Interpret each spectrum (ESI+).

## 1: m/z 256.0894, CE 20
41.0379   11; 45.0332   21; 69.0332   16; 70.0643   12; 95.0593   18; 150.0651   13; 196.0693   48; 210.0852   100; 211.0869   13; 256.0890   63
Mass differences fit CH2O2 to 210.0852, C2H4O2 to 196.0693. Small ions: 70.0643 C4H8N+, 45.0332 C2H5O+, 41.0379 C3H5+. Tentative formulas, best first: C10H14N3O5+ (score 0.33, explains 75%). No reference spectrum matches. Retention 3.2 min.

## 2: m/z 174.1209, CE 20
43.0168   13 "C2H3O+ (loss of C5H13N3O)"; 43.0413   7; 44.0485   10 "C2H6N+ (loss of C5H10N2O2)"; 45.0330   10 "C2H5O+ (loss of C5H11N3O)"; 46.0647   100 "C2H8N+ (loss of C5H8N2O2)"; 53.0003   10 "C3HO+ (loss of C4H15N3O)"; 68.9960   20 "C3HO2+ (loss of C4H15N3)"; 71.0584   9 "C3H7N2+ (loss of C4H9NO2)"; 87.0465   8; 139.0012   9
Likely formula C7H15N3O2 ([M+H]+, ion C7H16N3O2+). Likely class: Carboxylic acids and derivatives. (p = 0.87). Retention 3.2 min.
Possible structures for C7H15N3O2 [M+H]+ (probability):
- 0.45 4-[[amino(dimethylamino)methylidene]amino]butanoic acid, CN(C)C(N)=NCCCC(=O)O
- 0.55 other

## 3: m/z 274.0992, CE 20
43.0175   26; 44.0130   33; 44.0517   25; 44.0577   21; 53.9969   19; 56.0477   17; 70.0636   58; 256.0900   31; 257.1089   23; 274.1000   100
Mass differences fit H2O to 256.0900. Small ions: 70.0636 C4H8N+, 56.0477 C3H6N+, 43.0175 C2H3O+. Commonly read as 70.0636 (proline immonium), though other structures fit. Tentative formulas, best first: C10H16N3O6+ (score 0.28, explains 62%). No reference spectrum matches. Retention 3.2 min.

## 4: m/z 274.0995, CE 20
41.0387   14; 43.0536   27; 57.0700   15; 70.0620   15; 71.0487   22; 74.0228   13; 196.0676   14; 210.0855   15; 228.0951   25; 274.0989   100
Mass differences fit CH2O2 to 228.0951, CH2O2 + H2O to 210.0855. Small ions: 74.0228 C2H4NO2+, 57.0700 C4H9+, 43.0536 C3H7+, 41.0387 C3H5+. Tentative formulas, best first: C10H16N3O6+ (score 0.21, explains 68%). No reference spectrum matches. Retention 3.2 min.

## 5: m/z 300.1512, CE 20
41.0393   6 "C3H5+"; 44.0498   14 "C2H6N+"; 45.0339   9 "C2H5O+"; 57.0325   9 "C3H5O+"; 95.0584   35 "C5H7N2+"; 112.0849   9 "C5H10N3+ (loss of C8H12O5)"; 150.1007   14 "C8H12N3+ (loss of C5H10O5)"; 153.0384   5; 168.1112   100 "C8H14N3O+ (loss of C5H8O4)"; 169.1132   12
Likely formula C13H21N3O5 ([M+H]+, ion C13H22N3O5+). (p = 0.81). Retention 3.2 min.
Possible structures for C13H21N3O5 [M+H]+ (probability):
- 0.41 CCC(=O)NCCc1cn(C2OC(CO)C(O)C2O)cn1
- 0.59 other

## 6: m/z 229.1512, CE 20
58.0644   12 "C3H8N+ (loss of C8H13NO3)"; 60.0802   17 "C3H10N+ (loss of C8H11NO3)"; 70.0641   24 "C4H8N+ (loss of C7H13NO3)"; 114.0539   3 "C5H8NO2+ (loss of C6H13NO)"; 116.0687   2 "C5H10NO2+ (loss of C6H11NO)"; 124.0745   3 "C7H10NO+ (loss of C4H11NO2)"; 142.0841   38 "C7H12NO2+ (loss of C4H9NO)"; 143.0873   4; 170.0787   4 "C8H12NO3+ (loss of C3H9N)"; 229.1517   100 "C11H21N2O3+ precursor"
[M]+ of C11H21N2O3; best candidate, uncertain: Tmap, CC(C(=O)N1CCCC1C(=O)[O-])[N+](C)(C)C. Likely class: Carboxylic acids and derivatives. (p = 0.69). Retention 3.2 min.
Possible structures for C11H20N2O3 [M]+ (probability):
- 0.69 Tmap, CC(C(=O)N1CCCC1C(=O)[O-])[N+](C)(C)C
- 0.31 other

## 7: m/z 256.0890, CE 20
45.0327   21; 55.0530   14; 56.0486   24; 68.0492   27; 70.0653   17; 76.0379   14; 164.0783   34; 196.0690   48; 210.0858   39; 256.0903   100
Mass differences fit CH2O2 to 210.0858, C2H4O2 to 196.0690. Small ions: 76.0379 C2H6NO2+, 70.0653 C4H8N+, 56.0486 C3H6N+, 55.0530 C4H7+, 45.0327 C2H5O+. Commonly read as 70.0653 (proline immonium), though other structures fit. Tentative formulas, best first: C10H14N3O5+ (score 0.22, explains 75%). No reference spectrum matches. Retention 3.2 min.

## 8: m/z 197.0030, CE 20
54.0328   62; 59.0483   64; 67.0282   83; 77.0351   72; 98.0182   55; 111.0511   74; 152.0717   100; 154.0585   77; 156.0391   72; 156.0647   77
Small ions: 67.0282 C3H3N2+. No formula scored well. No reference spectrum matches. Retention 3.2 min.

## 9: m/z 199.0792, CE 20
41.0369   25 "C3H5+ (loss of C4H6N4O3)"; 42.0318   20 "C2H4N+ (loss of C5H7N3O3)"; 43.0285   48; 55.0283   27 "C2H3N2+ (loss of C5H8N2O3)"; 57.0332   20 "C3H5O+ (loss of C4H6N4O2)"; 57.0677   13 "C4H9+ (loss of C3H2N4O3)"; 70.0367   15; 111.0410   34; 156.0615   100; 171.0851   26 "C6H11N4O2+ (loss of CO)"
Likely formula C7H10N4O3 ([M+H]+, ion C7H11N4O3+). A better scan would help confirm this. (p = 0.90). Retention 3.2 min.
Possible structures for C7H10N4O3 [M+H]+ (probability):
- 0.09 N-(2-amino-4,6-dimethoxypyrimidin-5-yl)formamide, COc1nc(N)nc(OC)c1NC=O
- 0.03 6-Amino-5-(N-methylformylamino)-1-methyluracil, CN(C=O)c1c(N)n(C)c(=O)[nH]c1=O
- 0.88 other

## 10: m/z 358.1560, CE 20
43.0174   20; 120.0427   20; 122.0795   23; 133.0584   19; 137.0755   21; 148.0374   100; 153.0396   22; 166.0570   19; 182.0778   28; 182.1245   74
Mass differences fit C6H8O6 to 182.1245. Small ions: 122.0795 C4H12NO3+, 43.0174 C2H3O+. No formula scored well. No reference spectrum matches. Retention 3.2 min.

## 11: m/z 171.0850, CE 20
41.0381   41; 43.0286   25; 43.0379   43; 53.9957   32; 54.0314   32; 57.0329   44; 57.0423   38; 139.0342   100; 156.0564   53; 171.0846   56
Composition C6H11N4O2+; not identified further. A better scan would help confirm this. Some main peaks are unassigned, so the spectrum may be mixed. Retention 3.2 min.

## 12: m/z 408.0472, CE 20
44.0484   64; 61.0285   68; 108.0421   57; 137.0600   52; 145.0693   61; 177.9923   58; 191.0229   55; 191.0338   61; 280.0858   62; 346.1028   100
Small ions: 61.0285 C2H5O2+, 44.0484 C2H6N+. No formula scored well. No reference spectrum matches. Retention 3.2 min.

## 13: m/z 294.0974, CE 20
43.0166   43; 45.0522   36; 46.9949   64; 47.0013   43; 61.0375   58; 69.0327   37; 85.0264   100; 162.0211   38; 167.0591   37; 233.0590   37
Small ions: 43.0166 C2H3O+. No formula scored well. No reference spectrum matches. Retention 3.2 min.

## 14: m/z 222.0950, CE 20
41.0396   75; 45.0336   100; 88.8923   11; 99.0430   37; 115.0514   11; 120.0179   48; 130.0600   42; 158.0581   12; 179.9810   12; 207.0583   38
Small ions: 45.0336 C2H5O+, 41.0396 C3H5+. No formula scored well. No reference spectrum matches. Retention 3.2 min.

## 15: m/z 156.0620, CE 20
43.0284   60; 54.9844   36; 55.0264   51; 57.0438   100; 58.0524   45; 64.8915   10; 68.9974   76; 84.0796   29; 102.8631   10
Small ions: 84.0796 C5H10N+. Commonly read as 84.0796 (lysine or pipecolate immonium), though other structures fit. No formula scored well. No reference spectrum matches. Retention 3.1 min.

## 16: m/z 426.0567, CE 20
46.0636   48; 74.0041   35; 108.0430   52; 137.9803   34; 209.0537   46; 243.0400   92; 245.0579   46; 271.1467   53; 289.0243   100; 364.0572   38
Small ions: 46.0636 C2H8N+. No formula scored well. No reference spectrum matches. Retention 3.2 min.

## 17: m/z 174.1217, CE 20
43.0175   33 "C2H3O+ (loss of C5H13N3O)"; 45.0331   9 "C2H5O+ (loss of C5H11N3O)"; 46.0645   100 "C2H8N+ (loss of C5H8N2O2)"; 51.0200   12; 54.0106   8; 56.0368   8; 68.9970   9 "C3HO2+ (loss of C4H15N3)"; 71.0622   7; 156.1371   9; 174.1239   25 "C7H16N3O2+ precursor"
Likely formula C7H15N3O2 ([M+H]+, ion C7H16N3O2+). (p = 0.87). Retention 3.2 min.
Possible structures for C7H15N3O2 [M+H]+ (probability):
- 0.45 4-[[amino(dimethylamino)methylidene]amino]butanoic acid, CN(C)C(N)=NCCCC(=O)O
- 0.55 other

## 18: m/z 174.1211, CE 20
43.0172   14 "C2H3O+ (loss of C5H13N3O)"; 43.0380   6; 44.0574   4; 45.0333   17 "C2H5O+ (loss of C5H11N3O)"; 46.0645   100 "C2H8N+ (loss of C5H8N2O2)"; 68.9974   9 "C3HO2+ (loss of C4H15N3)"; 71.0598   21 "C3H7N2+ (loss of C4H9NO2)"; 71.0698   5; 86.0584   8 "C4H8NO+ (loss of C3H8N2O)"; 174.1218   8 "C7H16N3O2+ precursor"
Likely formula C7H15N3O2 ([M+H]+, ion C7H16N3O2+). Likely class: Carboxylic acids and derivatives. (p = 0.89). Retention 3.2 min.
Possible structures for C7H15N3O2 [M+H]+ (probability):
- 0.45 4-[[amino(dimethylamino)methylidene]amino]butanoic acid, CN(C)C(N)=NCCCC(=O)O
- 0.55 other

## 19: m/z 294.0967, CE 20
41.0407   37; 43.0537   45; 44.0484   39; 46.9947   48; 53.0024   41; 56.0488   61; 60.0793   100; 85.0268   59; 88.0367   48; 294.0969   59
Small ions: 60.0793 C3H10N+, 56.0488 C3H6N+, 44.0484 C2H6N+, 43.0537 C3H7+. Tentative formulas, best first: C14H17ClN3O2+ (score 0.10, explains 72%). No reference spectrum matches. Retention 3.2 min.

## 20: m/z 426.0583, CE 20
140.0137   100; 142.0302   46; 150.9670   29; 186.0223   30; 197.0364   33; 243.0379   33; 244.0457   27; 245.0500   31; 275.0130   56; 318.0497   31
Tentative formulas, best first: C16H16N3O9S+ (score 0.29, explains 100%). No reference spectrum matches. Retention 3.2 min.

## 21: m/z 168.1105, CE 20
43.0288   75; 44.0484   100 "C2H6N+ (loss of C6H8N2O)"; 56.0490   76 "C3H6N+ (loss of C5H8N2O)"; 56.9436   19; 56.9652   50; 76.0805   12; 103.9259   12; 143.0738   12
Ion formula probably C8H14N3O+. A better scan would help confirm this. (p = 0.71). Retention 3.2 min.

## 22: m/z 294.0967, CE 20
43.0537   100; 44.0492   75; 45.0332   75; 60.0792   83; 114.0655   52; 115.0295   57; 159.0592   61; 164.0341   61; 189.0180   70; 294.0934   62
Small ions: 60.0792 C3H10N+, 45.0332 C2H5O+, 44.0492 C2H6N+, 43.0537 C3H7+. No formula scored well. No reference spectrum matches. Retention 3.2 min.

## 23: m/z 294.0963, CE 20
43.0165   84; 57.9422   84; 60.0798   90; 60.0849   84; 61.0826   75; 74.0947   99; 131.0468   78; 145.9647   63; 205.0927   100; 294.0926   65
Tentative formulas, best first: C14H16NO6+ (score 0.61, explains 58%). Top candidate: [M+H]+ of C14H15NO6. If C14H16NO6+: peaks explained: 131.0468 C9H7O+, 60.0798 C3H10N+, 43.0165 C2H3O+. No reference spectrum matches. Retention 3.2 min.

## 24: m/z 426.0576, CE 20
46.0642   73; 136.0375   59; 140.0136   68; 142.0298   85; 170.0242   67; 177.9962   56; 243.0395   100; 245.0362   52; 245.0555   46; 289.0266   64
Small ions: 46.0642 C2H8N+. Tentative formulas, best first: C16H16N3O9S+ (score 0.26, explains 100%). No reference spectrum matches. Retention 3.2 min.

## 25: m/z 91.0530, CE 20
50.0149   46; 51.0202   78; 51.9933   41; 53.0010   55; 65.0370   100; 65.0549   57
Composition C7H7+; not identified further. A better scan would help confirm this. Some main peaks are unassigned, so the spectrum may be mixed. Retention 3.2 min.

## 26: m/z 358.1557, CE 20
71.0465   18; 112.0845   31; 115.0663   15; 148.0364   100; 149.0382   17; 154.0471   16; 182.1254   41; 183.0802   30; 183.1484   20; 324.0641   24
Mass differences fit C6H8O6 to 182.1254. No formula scored well. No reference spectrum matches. Retention 3.2 min.

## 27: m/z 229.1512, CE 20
58.0648   15 "C3H8N+ (loss of C8H13NO3)"; 59.0717   3; 60.0803   14 "C3H10N+ (loss of C8H11NO3)"; 70.0643   15 "C4H8N+ (loss of C7H13NO3)"; 114.0543   2 "C5H8NO2+ (loss of C6H13NO)"; 124.0732   3 "C7H10NO+ (loss of C4H11NO2)"; 142.0839   35 "C7H12NO2+ (loss of C4H9NO)"; 143.0871   4; 170.0791   2 "C8H12NO3+ (loss of C3H9N)"; 229.1518   100 "C11H21N2O3+ precursor"
[M]+ of C11H21N2O3; best candidate, uncertain: Tmap, CC(C(=O)N1CCCC1C(=O)[O-])[N+](C)(C)C. (p = 0.69). Retention 3.2 min.
Possible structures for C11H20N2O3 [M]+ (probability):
- 0.69 Tmap, CC(C(=O)N1CCCC1C(=O)[O-])[N+](C)(C)C
- 0.31 other

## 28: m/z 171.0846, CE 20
42.0103   33; 42.0332   100 "C2H4N+ (loss of C4H7N3O2)"; 43.0283   88; 45.0450   35; 53.0010   26 "C3HO+ (loss of C3H10N4O)"; 55.0309   37; 55.9336   30; 56.0367   34; 57.0405   27; 156.0589   23
Composition C6H11N4O2+; not identified further. Likely class: Diazines. A better scan would help confirm this. (p = 0.98). Retention 3.2 min.

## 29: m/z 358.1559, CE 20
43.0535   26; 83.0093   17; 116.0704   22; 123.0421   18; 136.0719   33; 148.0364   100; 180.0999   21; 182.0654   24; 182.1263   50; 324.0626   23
Mass differences fit C6H8O6 to 182.1263. Small ions: 116.0704 C5H10NO2+, 43.0535 C3H7+. No formula scored well. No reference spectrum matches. Retention 3.2 min.

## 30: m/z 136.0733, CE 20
42.0212   85; 53.0378   85 "C4H5+ (loss of C4H5NO)"; 65.0387   83 "C5H5+ (loss of C3H5NO)"; 78.0146   14; 91.0536   100 "C7H7+ (loss of CH3NO)"; 92.0567   29; 110.0461   14; 123.9114   14; 133.0892   14
Composition C8H10NO+; not identified further. A better scan would help confirm this. (p = 0.98). Retention 3.2 min.

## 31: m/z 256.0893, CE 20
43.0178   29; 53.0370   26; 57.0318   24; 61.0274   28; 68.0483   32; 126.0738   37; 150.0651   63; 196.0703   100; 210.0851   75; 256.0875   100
Mass differences fit CH2O2 to 210.0851, C2H4O2 to 196.0703. Small ions: 61.0274 C2H5O2+, 57.0318 C3H5O+, 43.0178 C2H3O+. Tentative formulas, best first: C10H14N3O5+ (score 0.24, explains 82%). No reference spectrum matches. Retention 3.2 min.

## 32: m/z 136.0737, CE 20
41.0250   85; 41.0386   78 "C3H5+ (loss of C5H5NO)"; 42.0334   65 "C2H4N+ (loss of C6H6O)"; 53.0368   54 "C4H5+ (loss of C4H5NO)"; 63.9752   30; 65.0379   100 "C5H5+ (loss of C3H5NO)"; 80.9968   17; 82.9863   17; 83.0178   17; 112.0505   63
Ion formula probably C8H10NO+. (p = 0.73). Retention 3.2 min.

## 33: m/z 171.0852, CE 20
41.0400   27 "C3H5+ (loss of C3H6N4O2)"; 42.0327   34 "C2H4N+ (loss of C4H7N3O2)"; 43.0289   73; 43.0353   23; 57.0438   66 "C2H5N2+ (loss of C4H6N2O2)"; 57.0522   21; 59.0593   21 "C2H7N2+ (loss of C4H4N2O2)"; 60.0440   28 "C2H6NO+ (loss of C4H5N3O)"; 139.0361   41; 156.0627   100
Composition C6H11N4O2+; not identified further. A better scan would help confirm this. (p = 0.97). Retention 3.2 min.

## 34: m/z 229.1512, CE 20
58.0650   16 "C3H8N+ (loss of C8H13NO3)"; 59.0720   2; 60.0797   22 "C3H10N+ (loss of C8H11NO3)"; 70.0640   22 "C4H8N+ (loss of C7H13NO3)"; 114.0526   3 "C5H8NO2+ (loss of C6H13NO)"; 124.0716   2; 126.0904   2 "C7H12NO+ (loss of C4H9NO2)"; 142.0840   48 "C7H12NO2+ (loss of C4H9NO)"; 143.0874   5; 229.1521   100 "C11H21N2O3+ precursor"
[M]+ of C11H21N2O3; best candidate, uncertain: Tmap, CC(C(=O)N1CCCC1C(=O)[O-])[N+](C)(C)C. (p = 0.69). Retention 3.2 min.
Possible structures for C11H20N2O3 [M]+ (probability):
- 0.69 Tmap, CC(C(=O)N1CCCC1C(=O)[O-])[N+](C)(C)C
- 0.31 other

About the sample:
Species: Homo sapiens
Mass spectrometer: Bruker TIMS tof MS
Material: urine
Extract: FASP filtrate
Sample: chromatography: Reversed phase; Bruker Intensity Solo 1.8 C18-2 (2.1 × 100 mm 1.8 μm 90 Å); sample source: Urine; factor: Metabolite peak Area
Title: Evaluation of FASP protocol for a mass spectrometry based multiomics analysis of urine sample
